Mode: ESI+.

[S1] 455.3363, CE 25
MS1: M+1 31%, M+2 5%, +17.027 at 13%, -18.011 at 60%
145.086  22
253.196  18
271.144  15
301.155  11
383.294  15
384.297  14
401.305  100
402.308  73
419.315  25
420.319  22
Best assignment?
Likely formula C26H46O6 ([M+H]+, ion C26H47O6+). Class: Steroids and steroid derivatives. Estimated probability 0.87. RT 16.0 min.
Possible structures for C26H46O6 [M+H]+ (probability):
- 27-Norcholestanehexol, CC(CCC(O)C(O)CO)C1CCC2C3C(O)CC4CC(O)CCC4(C)C3CC(O)C12C: 28%
- CC(CC(O)C(O)CCO)C1CCC2C3C(O)CC4CC(O)CCC4(C)C3CC(O)C12C (in silico): 3%
- none of these: 69%
Peak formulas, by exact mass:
- 419.315 = C26H43O4+ loss of 2 H2O
- 401.305 = C26H41O3+ loss of 3 H2O
- 383.294 = C26H39O2+ loss of H8O4
- 145.086 = C7H13O3+

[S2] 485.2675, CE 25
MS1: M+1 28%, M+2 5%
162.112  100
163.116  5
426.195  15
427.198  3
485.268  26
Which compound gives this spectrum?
Candidate ion formulas, none certain: C24H41N2O6S+, score 0.31. Neutral losses: C3H9N to 426.195. Small ions: 162.112 C7H16NO3+. RT 16.0 min.

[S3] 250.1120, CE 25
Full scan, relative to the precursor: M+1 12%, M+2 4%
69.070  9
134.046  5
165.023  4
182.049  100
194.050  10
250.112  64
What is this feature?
Tentatively N-(3-methylbut-2-enyl)-2-methylsulfanyl-7H-purin-6-amine, CSc1nc(NCC=C(C)C)c2[nH]cnc2n1 (C11H15N5S, [M+H]+). Estimated probability 0.62. RT 16.0 min.
Possible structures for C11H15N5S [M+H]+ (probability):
- N-(3-methylbut-2-enyl)-2-methylsulfanyl-7H-purin-6-amine, CSc1nc(NCC=C(C)C)c2[nH]cnc2n1: 62%
- none of these: 38%
Peak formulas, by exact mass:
- 250.112 = C11H16N5S+ precursor
- 194.050 = C7H8N5S+ loss of C4H8
- 182.049 = C6H8N5S+ loss of C5H8
- 134.046 = C5H4N5+ loss of C6H12S
- 69.070 = C5H9+ loss of C6H7N5S

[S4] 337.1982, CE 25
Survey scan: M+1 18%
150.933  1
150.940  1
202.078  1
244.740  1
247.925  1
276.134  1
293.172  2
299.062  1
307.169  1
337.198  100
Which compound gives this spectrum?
Tentatively C1CN(c2nc(N3CCOCC3)nc(N3CCOCC3)n2)CCO1 (C15H24N6O3, [M+H]+). RT 16.0 min.

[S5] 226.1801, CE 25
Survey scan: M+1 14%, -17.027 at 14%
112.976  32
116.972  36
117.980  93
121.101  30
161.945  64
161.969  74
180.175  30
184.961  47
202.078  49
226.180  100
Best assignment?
Tentative composition C13H24NO2+. Some main peaks are unassigned, so the spectrum may be mixed. RT 16.1 min.

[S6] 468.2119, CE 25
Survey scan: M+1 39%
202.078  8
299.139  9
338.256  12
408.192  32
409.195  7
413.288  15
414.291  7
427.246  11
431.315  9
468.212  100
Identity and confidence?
Neutral losses: C2H4O2 to 408.192. RT 16.1 min.

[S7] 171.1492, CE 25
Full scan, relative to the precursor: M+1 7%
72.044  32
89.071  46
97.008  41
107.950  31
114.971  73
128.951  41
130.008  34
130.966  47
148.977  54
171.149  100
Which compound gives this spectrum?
Tentative composition C9H19N2O+. This spectrum alone may not be enough to confirm it. Some main peaks are unassigned, so the spectrum may be mixed. RT 16.1 min.

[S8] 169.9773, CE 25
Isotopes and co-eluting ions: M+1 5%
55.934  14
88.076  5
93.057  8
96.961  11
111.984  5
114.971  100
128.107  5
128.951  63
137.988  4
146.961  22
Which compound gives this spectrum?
Likely inorganic or metal-containing ion. Estimated probability 0.80. RT 16.1 min.

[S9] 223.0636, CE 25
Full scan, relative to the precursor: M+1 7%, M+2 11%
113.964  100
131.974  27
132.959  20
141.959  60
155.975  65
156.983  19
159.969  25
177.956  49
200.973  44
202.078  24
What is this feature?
Likely inorganic or metal-containing ion. A better scan would help confirm this. Estimated probability 0.78. RT 16.1 min.

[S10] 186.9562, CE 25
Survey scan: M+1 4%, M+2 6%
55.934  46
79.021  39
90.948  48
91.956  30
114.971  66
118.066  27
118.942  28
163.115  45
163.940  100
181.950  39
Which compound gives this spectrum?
Likely inorganic or metal-containing ion. Estimated probability 0.65. RT 16.1 min.

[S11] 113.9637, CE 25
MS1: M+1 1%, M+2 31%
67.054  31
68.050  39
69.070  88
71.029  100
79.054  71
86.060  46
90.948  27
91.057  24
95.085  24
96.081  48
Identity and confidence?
Not annotated. RT 16.2 min.

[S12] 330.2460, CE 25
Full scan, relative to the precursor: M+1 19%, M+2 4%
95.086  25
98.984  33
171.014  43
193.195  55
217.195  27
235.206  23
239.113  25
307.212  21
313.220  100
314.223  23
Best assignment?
Tentative composition C18H36NO2S+. Estimated probability 0.68. RT 16.2 min.
Peak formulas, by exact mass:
- 313.220 = C18H33O2S+ loss of NH3
- 235.206 = C16H27O+ loss of C2H9NOS
- 217.195 = C16H25+ loss of C2H11NO2S
- 193.195 = C14H25+ loss of C4H11NO2S
- 95.086 = C7H11+

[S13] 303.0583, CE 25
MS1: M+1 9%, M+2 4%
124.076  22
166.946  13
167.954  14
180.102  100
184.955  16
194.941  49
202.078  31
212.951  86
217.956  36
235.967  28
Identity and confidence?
Likely inorganic or metal-containing ion. A better scan would help confirm this. Estimated probability 0.78. RT 16.3 min.

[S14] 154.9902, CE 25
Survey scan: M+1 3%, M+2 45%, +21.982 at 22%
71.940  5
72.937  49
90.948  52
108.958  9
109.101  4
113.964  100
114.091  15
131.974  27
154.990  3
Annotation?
Likely inorganic or metal-containing ion. Estimated probability 0.80. RT 16.3 min.

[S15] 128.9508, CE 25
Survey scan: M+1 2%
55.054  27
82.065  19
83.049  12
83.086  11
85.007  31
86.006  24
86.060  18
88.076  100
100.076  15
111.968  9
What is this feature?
No annotation. RT 16.3 min.

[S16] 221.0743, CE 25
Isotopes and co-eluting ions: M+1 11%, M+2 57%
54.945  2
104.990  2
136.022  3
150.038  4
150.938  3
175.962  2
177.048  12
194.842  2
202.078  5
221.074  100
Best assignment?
Tentative composition C11H13N2OS+. This spectrum alone may not be enough to confirm it. Estimated probability 0.82. RT 16.3 min.
Possible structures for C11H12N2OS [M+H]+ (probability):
- 2-(4-Morpholinyl)benzothiazole, c1ccc2sc(N3CCOCC3)nc2c1: 43%
- none of these: 57%
Peak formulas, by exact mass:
- 221.074 = C11H13N2OS+ precursor
- 177.048 = C9H9N2S+ loss of C2H4O
- 150.038 = C8H8NS+ loss of C3H5NO
- 136.022 = C7H6NS+ loss of C4H7NO

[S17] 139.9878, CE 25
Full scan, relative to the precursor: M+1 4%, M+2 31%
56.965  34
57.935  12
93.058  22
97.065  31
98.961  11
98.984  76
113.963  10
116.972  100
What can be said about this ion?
Likely inorganic or metal-containing ion. Estimated probability 0.80. RT 16.3 min.

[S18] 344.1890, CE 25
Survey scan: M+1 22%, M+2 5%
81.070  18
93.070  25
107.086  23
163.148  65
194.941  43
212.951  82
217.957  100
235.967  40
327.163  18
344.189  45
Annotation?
Neutral losses: NH3 to 327.163. Small ions: 163.148 C12H19+, 107.086 C8H11+, 93.070 C7H9+, 81.070 C6H9+. RT 16.3 min.

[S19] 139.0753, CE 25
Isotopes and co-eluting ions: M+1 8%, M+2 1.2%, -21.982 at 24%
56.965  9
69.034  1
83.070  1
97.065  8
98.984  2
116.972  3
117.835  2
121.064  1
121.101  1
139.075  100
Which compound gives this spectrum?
Tentative composition C8H11O2+. RT 16.4 min.

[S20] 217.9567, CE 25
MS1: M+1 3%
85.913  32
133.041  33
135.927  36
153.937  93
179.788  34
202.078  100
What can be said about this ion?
Likely inorganic or metal-containing ion. Estimated probability 0.80. RT 16.4 min.

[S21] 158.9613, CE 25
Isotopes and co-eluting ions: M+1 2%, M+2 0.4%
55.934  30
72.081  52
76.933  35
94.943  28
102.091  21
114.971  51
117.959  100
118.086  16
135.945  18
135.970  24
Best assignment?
Likely inorganic or metal-containing ion. Estimated probability 0.80. RT 16.4 min.

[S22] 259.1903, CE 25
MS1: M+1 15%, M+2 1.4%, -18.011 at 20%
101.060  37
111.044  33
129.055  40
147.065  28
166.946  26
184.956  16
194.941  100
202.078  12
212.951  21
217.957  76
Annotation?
Likely formula C14H26O4 ([M+H]+, ion C14H27O4+). Some main peaks are unassigned, so the spectrum may be mixed. RT 16.4 min.

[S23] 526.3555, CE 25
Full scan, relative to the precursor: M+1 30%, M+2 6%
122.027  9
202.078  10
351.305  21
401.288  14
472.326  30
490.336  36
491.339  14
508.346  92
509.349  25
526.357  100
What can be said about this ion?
Candidate ion formulas, none certain: C29H52NO5S+, score 0.88. If right, neutral C29H51NO5S, [M+H]+. Assuming C29H52NO5S+: main product ions: 508.346 C29H50NO4S+, 490.336 C29H48NO3S+, 472.326 C29H46NO2S+, 401.288 C26H41OS+, 351.305 C26H39+, 122.027 C3H8NO2S+. Neutral losses: H2O to 508.346, 2 H2O to 490.336. RT 16.4 min.

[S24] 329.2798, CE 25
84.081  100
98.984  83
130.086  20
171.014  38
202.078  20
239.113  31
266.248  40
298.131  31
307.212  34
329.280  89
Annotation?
Likely formula C18H36N2O3 ([M+H]+, ion C18H37N2O3+). Some main peaks are unassigned, so the spectrum may be mixed. The spectrum may be mixed. RT 16.5 min.

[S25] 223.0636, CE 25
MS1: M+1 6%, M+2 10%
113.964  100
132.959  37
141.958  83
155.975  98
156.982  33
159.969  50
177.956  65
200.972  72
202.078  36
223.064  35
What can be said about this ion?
Likely inorganic or metal-containing ion. A better scan would help confirm this. Estimated probability 0.78. RT 16.6 min.

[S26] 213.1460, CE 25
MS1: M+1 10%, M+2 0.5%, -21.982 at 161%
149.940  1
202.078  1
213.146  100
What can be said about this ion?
Composition C10H22NaO3+; not identified further. Another ion of the same compound would help confirm this. RT 16.6 min.

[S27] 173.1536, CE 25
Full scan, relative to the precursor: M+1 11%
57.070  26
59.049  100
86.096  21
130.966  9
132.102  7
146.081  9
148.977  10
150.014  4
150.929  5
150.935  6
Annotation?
Small ions: 59.049 C3H7O+, 57.070 C4H9+. RT 16.6 min.

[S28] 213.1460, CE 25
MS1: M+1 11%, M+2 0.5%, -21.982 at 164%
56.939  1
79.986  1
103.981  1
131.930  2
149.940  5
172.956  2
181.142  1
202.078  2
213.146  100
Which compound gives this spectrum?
Composition C10H22NaO3+; not identified further. Another ion of the same compound would help confirm this. RT 16.6 min.

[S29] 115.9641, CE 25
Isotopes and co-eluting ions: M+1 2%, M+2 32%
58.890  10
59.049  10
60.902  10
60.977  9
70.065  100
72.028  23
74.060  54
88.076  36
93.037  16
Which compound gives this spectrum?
No confident match or formula. RT 16.6 min.

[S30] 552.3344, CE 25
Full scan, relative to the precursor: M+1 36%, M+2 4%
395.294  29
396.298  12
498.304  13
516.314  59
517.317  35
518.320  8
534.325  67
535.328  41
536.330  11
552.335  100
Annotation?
Neutral losses: H2O to 534.325, 2 H2O to 516.314, 3 H2O to 498.304. RT 16.7 min.

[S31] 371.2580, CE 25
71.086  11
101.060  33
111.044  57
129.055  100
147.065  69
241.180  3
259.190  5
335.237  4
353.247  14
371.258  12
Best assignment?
Likely formula C24H36O4 ([M+H-H2O]+, ion C24H35O3+). Another ion of the same compound would help confirm this. Estimated probability 0.75. The spectrum may be mixed. RT 16.8 min.
Peak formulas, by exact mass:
- 371.258 = C24H35O3+ precursor
- 353.247 = C24H33O2+ loss of H2O
- 335.237 = C24H31O+ loss of 2 H2O
- 129.055 = C6H9O3+
- 111.044 = C6H7O2+
- 101.060 = C5H9O2+
- 71.086 = C5H11+

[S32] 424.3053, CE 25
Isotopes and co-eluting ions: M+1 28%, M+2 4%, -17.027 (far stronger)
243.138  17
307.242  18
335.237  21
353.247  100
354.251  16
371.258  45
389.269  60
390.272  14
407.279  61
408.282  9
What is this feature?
Tentatively 7-Ketodeoxycholic acid, CC(CCC(=O)O)C1CCC2C3C(=O)CC4CC(O)CCC4(C)C3CC(O)C12C (C24H38O5, [M+NH4]+). Class: Steroids and steroid derivatives. Estimated probability 0.61. RT 16.8 min.
Possible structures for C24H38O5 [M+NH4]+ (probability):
- 7-Ketodeoxycholic acid, CC(CCC(=O)O)C1CCC2C3C(=O)CC4CC(O)CCC4(C)C3CC(O)C12C: 61%
- none of these: 39%
Peak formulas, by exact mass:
- 407.279 = C24H39O5+ loss of NH3
- 389.269 = C24H37O4+ loss of H2O + NH3
- 371.258 = C24H35O3+ loss of 2 H2O + NH3
- 353.247 = C24H33O2+ loss of H9NO3
- 335.237 = C24H31O+ loss of H11NO4
- 307.242 = C23H31+ loss of CH11NO5

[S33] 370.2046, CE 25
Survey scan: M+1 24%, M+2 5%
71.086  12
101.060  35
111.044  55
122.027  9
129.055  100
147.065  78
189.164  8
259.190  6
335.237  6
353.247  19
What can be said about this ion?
Reads as magnesium adduct ion (MgC15H33NO6Na+). Estimated probability 0.55. RT 16.8 min.

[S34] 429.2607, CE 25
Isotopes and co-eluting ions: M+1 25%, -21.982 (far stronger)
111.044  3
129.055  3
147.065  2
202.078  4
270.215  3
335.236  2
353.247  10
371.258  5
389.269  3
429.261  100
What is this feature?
Tentative composition C24H38NaO5+. Estimated probability 0.73. RT 16.8 min.
Peak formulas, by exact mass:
- 429.261 = C24H38NaO5+ precursor
- 389.269 = C24H37O4+ loss of HNaO
- 371.258 = C24H35O3+ loss of H3NaO2
- 353.247 = C24H33O2+ loss of H5NaO3
- 147.065 = C6H11O4+
- 129.055 = C6H9O3+
- 111.044 = C6H7O2+

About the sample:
Species: Homo sapiens
Instrument: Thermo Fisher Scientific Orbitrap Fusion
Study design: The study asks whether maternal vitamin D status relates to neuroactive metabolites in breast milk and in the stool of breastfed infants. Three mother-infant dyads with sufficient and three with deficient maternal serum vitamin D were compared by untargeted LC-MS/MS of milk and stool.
Sample: clinical group: maternal vitamin D sufficient (25-D >45 ng/mL); extract: methanol; material: infant stool; sample source: Infant Stool MS Ionization; vitamin d status: High
Data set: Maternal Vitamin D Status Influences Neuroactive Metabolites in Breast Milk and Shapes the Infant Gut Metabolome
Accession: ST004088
